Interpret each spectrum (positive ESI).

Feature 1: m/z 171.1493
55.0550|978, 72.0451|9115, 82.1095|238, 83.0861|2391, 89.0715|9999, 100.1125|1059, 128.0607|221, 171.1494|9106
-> Ion C9H19N2O+, likely [M+H]+ of C9H18N2O; structure open. (p = 0.90). RT 10.4 min.
Ranked candidates for C9H18N2O [M+H]+: 3-Cyclohexyl-1,1-dimethylurea, CN(C)C(=O)NC1CCCCC1, p=0.15; something else, p=0.85

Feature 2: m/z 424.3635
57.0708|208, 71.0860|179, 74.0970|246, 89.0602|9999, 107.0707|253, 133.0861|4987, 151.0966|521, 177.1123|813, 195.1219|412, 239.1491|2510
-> Likely Laureth-5, CCCCCCCCCCCCOCCOCCOCCOCCOCCO or a close isomer (C22H46O6, [M+NH4]+). Likely class: Organooxygen compounds. (p = 0.77). RT 10.4 min.
Ranked candidates for C22H46O6 [M+NH4]+: Laureth-5, CCCCCCCCCCCCOCCOCCOCCOCCOCCO, p=0.49; CCCCCCCCCCC(C)OCCOCCOCCOCCOCCO, p=0.17; CCCCCCCCCC(CC)OCCOCCOCCOCCOCCO, p=0.09; CCCCCCCC(CCCC)OCCOCCOCCOCCOCCO, p=0.04; something else, p=0.21

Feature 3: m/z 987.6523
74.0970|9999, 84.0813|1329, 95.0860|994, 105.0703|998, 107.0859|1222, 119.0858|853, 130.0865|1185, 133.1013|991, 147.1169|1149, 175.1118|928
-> Tentatively CCOC1CCC(CC(C)C2CC(=O)C(C)C=C(C)C(OCC)C(OC)C(=O)C(C)CC(C)C=CC=CC=C(C)C(OC)CC3CCC(C)C(O)(O3)C(=O)C(=O)N3CCCCC3C(=O)O2)CC1OC or a related isomer (C55H87NO13, [M+NH4]+). (p = 0.52). RT 10.3 min.
Ranked candidates for C55H87NO13 [M+NH4]+: CCCCOC1CCC(CC(C)C2CC(=O)C(C)C=C(C)C(O)C(OC)C(=O)C(C)CC(C)C=CC=CC=C(C)C(OC)CC3CCC(C)C(O)(O3)C(=O)C(=O)N3CCCCC3C(=O)O2)CC1OC, p=0.06; CCOC1CCC(CC(C)C2CC(=O)C(C)C=C(C)C(OCC)C(OC)C(=O)C(C)CC(C)C=CC=CC=C(C)C(OC)CC3CCC(C)C(O)(O3)C(=O)C(=O)N3CCCCC3C(=O)O2)CC1OC, p=0.06; C=C1C(C)CC(C)C=CC=CC=C(C)C(OC)CC2CCC(C)C(O)(O2)C(=O)C(=O)N2CCCCC2C(=O)OC(C(C)CC2CCC(OCCOC)C(OC)C2)CC(=O)C(C)C=C(C)C(O)C1OC, p=0.05; CCCOC1CCC(CC(C)C2CC(=O)C(C)C=C(C)C(OC)C(OC)C(=O)C(C)CC(C)C=CC=CC=C(C)C(OC)CC3CCC(C)C(O)(O3)C(=O)C(=O)N3CCCCC3C(=O)O2)CC1OC, p=0.04; something else, p=0.79

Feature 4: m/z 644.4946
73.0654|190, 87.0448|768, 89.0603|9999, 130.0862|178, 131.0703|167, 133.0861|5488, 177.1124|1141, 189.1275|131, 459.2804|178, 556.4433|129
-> Ion C32H70NO11+, likely [M+NH4]+ of C32H66O11; structure open. Likely class: Organooxygen compounds. (p = 0.89). RT 10.3 min.
Ranked candidates for C32H66O11 [M+NH4]+: CCCCCCCCCCCCOCCOCCOCCOCCOCCOCCOCCOCCOCCOCCO, p=0.37; CC(C)CC(C)CC(CC(C)C)OCCOCCOCCOCCOCCOCCOCCOCCOCCOCCO, p=0.06; CCCCCCCCCCC(C)OCCOCCOCCOCCOCCOCCOCCOCCOCCOCCO (in silico), p=0.04; something else, p=0.53

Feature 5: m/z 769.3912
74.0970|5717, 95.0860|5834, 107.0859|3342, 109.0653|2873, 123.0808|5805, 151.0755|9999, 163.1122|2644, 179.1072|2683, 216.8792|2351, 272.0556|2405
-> Tentatively CCCNCc1c2c(O)c3c(O)c(C)c4c(c3c1O)C(=O)C(C)(OC=CC(OC)C(C)C(OC(C)=O)C(C)C(O)C(C)C(O)C(C)C=CC=C(C)C(=O)N2)O4 or a related isomer (C41H56N2O12, [M+H]+). (p = 0.52). RT 10.0 min.
Ranked candidates for C41H56N2O12 [M+H]+: CCN(CC)C(=O)COc1cc2c(O)c3c(O)c(C)c4c(c13)C(=O)C(C)(OC=CC(OC)C(C)C(O)C(C)C(O)C(C)C(O)C(C)C=CC=C(C)C(=O)N2)O4, p=0.29; CCCNCc1c2c(O)c3c(O)c(C)c4c(c3c1O)C(=O)C(C)(OC=CC(OC)C(C)C(OC(C)=O)C(C)C(O)C(C)C(O)C(C)C=CC=C(C)C(=O)N2)O4, p=0.07; something else, p=0.64

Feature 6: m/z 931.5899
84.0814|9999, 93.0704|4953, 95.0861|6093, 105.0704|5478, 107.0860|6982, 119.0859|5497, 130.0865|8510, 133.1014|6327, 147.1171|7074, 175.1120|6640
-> [M+NH4]+ of C51H79NO13, probably Rapamycin, COC1CC2CCC(C)C(O)(O2)C(=O)C(=O)N2CCCCC2C(=O)OC(C(C)CC2CCC(O)C(OC)C2)CC(=O)C(C)C=C(C)C(O)C(OC)C(=O)C(C)CC(C)C=CC=CC=C1C. Likely class: Peptidomimetics. (p = 0.78). RT 10.4 min.
Ranked candidates for C51H79NO13 [M+NH4]+: Rapamycin, COC1CC2CCC(C)C(O)(O2)C(=O)C(=O)N2CCCCC2C(=O)OC(C(C)CC2CCC(O)C(OC)C2)CC(=O)C(C)C=C(C)C(O)C(OC)C(=O)C(C)CC(C)C=CC=CC=C1C, p=0.78; Seco Rapamycin, COC(CC1CCC(C)C(O)(C(=O)C(=O)N2CCCCC2C(=O)O)O1)C(C)=CC=CC=CC(C)CC(C)C(=O)C(OC)C(O)C(C)=CC(C)C(=O)C=CC(C)CC1CCC(O)C(OC)C1, p=0.04; something else, p=0.18

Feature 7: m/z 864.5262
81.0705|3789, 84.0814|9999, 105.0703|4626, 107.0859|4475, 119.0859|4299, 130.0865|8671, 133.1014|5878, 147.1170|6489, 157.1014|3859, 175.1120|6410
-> Best ion formula, uncertain: C50H74NO11+. (p = 0.69). RT 10.4 min.
Ranked candidates for C50H77NO13 [M+H-2H2O]+: COC1CC(CC(C)C2CC(=O)C(C)C=C(C)C(O)C(OC)C(=O)C(C)CC(C)C=CC=CC=C(C)C(O)CC3CCC(C)C(O)(O3)C(=O)C(=O)N3CCCCC3C(=O)O2)CCC1O, p=0.17; 41-O-demethylrapamycin, COC1CC2CCC(C)C(O)(O2)C(=O)C(=O)N2CCCCC2C(=O)OC(C(C)CC2CCC(O)C(O)C2)CC(=O)C(C)C=C(C)C(O)C(OC)C(=O)C(C)CC(C)C=CC=CC=C1C, p=0.03; something else, p=0.80

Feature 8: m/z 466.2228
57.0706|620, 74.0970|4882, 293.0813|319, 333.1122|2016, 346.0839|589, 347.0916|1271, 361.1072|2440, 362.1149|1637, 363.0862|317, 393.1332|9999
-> Ion C27H32NO6+, likely [M+H]+ of C27H31NO6; structure open. (p = 0.89). RT 10.2 min.

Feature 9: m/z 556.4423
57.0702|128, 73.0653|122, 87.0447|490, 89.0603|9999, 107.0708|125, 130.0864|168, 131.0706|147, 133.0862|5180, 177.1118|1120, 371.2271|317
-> Likely Octaethylene glycol monododecyl ether, CCCCCCCCCCCCOCCOCCOCCOCCOCCOCCOCCOCCO or a close isomer (C28H58O9, [M+NH4]+). Likely class: Organooxygen compounds. (p = 0.71). RT 10.4 min.
Ranked candidates for C28H58O9 [M+NH4]+: Octaethylene glycol monododecyl ether, CCCCCCCCCCCCOCCOCCOCCOCCOCCOCCOCCOCCO, p=0.71; something else, p=0.29

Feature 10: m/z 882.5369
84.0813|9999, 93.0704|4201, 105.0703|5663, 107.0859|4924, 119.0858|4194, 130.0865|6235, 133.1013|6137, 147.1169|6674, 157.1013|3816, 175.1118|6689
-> Best ion formula, uncertain: C50H76NO12+. (p = 0.81). RT 10.3 min.
Ranked candidates: COC1CC(CC(C)C2CC(=O)C(C)=CC(C)C(O)C(OC)C(=O)C(C)CC(C)C=CC=CC=C(C)C(O)CC3CCC(C)C(O)(O3)C(=O)C(=O)N3CCCCC3C(=O)O2)CCC1O as [M+H-H2O]+, p=0.18; COC1CC(CC(C)C2CC(=O)C(C)C=C(C)C(O)C(OC)C(=O)C(C)CC(C)C=CC=CC=C(C)C=CC3CCC(C)C(O)(O3)C(=O)C(=O)N3CCCCC3C(=O)O2)CCC1O as [M+H]+, p=0.05; 41-O-demethylrapamycin, COC1CC2CCC(C)C(O)(O2)C(=O)C(=O)N2CCCCC2C(=O)OC(C(C)CC2CCC(O)C(O)C2)CC(=O)C(C)C=C(C)C(O)C(OC)C(=O)C(C)CC(C)C=CC=CC=C1C as [M+H-H2O]+, p=0.03; something else, p=0.74

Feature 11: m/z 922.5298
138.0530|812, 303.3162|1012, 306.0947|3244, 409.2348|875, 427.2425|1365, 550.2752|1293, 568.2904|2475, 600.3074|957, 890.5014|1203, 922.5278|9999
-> [M+Na]+ of C50H77NO13; best candidate, uncertain: COC1CC2CCC(C)C(O)(O2)C(=O)C(=O)N2CCCC2C(=O)OC(C(C)CC2CCC(O)C(OC)C2)CC(=O)C(C)C=C(C)C(O)C(OC)C(=O)C(C)CC(C)C=CC=CC=C1C. (p = 0.55). RT 10.1 min.
Ranked candidates for C50H77NO13 [M+Na]+: COC1CC2CCC(C)C(O)(O2)C(=O)C(=O)N2CCCC2C(=O)OC(C(C)CC2CCC(O)C(OC)C2)CC(=O)C(C)C=C(C)C(O)C(OC)C(=O)C(C)CC(C)C=CC=CC=C1C, p=0.55; something else, p=0.45

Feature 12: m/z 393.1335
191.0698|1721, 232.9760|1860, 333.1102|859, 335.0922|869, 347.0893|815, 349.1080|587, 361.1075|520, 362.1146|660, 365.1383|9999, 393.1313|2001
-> Ion C23H21O6+, likely [M+H-H2O]+ of C23H22O7; structure open. Likely class: Isoflavonoids. (p = 0.96). RT 9.8 min.
Ranked candidates for C23H22O7 [M+H-H2O]+: Sarcolobine, COc1cc2c(cc1OC)C1(O)C(=O)c3ccc4c(c3OC1CO2)C1C(O4)C1(C)C, p=0.15; [IIN-based: Match], C=C(C)C1Cc2c(ccc3c2OC2COc4cc(OC)c(OC)cc4C2(O)C3=O)O1, p=0.11; something else, p=0.74

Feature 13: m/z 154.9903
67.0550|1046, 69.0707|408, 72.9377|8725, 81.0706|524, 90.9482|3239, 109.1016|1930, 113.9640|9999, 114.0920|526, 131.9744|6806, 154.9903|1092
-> Likely inorganic or metal-containing ion. (p = 0.80). RT 9.7 min.

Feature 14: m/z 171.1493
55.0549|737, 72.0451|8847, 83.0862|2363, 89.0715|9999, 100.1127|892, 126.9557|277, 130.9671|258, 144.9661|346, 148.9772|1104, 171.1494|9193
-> Ion C9H19N2O+, likely [M+H]+ of C9H18N2O; structure open. (p = 0.89). RT 9.7 min.
Ranked candidates for C9H18N2O [M+H]+: 3-Cyclohexyl-1,1-dimethylurea, CN(C)C(=O)NC1CCCCC1, p=0.15; something else, p=0.85

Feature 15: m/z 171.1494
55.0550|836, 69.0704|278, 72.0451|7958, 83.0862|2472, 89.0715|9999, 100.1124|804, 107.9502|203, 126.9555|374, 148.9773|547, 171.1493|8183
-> Ion C9H19N2O+, likely [M+H]+ of C9H18N2O; structure open. (p = 0.90). RT 9.9 min.
Ranked candidates for C9H18N2O [M+H]+: 3-Cyclohexyl-1,1-dimethylurea, CN(C)C(=O)NC1CCCCC1, p=0.15; something else, p=0.85

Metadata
MS platform: Q Exactive HF
Study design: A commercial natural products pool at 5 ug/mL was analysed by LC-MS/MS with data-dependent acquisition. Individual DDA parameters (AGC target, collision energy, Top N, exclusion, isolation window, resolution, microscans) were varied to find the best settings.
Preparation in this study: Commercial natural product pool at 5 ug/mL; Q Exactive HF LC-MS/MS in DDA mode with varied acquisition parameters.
Sample metadata: method: DDA, apex trigger off; material: commercial natural products pool; dose: 5 ug/mL
Data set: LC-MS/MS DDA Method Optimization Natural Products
Keywords: Natural compounds, Parameters, DDA
MassIVE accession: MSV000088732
